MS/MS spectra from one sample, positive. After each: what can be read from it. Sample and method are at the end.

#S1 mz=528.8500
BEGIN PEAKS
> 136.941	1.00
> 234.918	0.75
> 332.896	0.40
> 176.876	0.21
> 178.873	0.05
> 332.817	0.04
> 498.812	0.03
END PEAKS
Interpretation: Reads as inorganic or metal-containing ion. Eluted at 16.1 min.

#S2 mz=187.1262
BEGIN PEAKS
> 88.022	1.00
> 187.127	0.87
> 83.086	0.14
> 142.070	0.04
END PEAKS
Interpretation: Low-mass fragments fit 83.086 C6H11+. Eluted at 16.2 min.

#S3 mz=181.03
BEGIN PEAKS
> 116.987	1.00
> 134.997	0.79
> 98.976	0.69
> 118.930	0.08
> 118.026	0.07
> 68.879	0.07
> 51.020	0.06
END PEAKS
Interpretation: Probably not a sample metabolite as such: calcium adduct ion, CaC9H10Na+. Eluted at 16.2 min.

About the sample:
Source: Solirubrobacter_sp
Mass spectrometer: Q Exactive
Preparation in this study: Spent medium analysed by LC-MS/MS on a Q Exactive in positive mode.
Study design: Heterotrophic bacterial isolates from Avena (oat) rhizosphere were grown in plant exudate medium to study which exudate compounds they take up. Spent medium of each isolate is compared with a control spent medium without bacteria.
Strain: URHD0082
Material: spent medium
Method: Q Exactive, positive mode, LC-MS/MS
Treatment: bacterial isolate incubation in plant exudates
Project: Avena isolates exudates uptake
Accession: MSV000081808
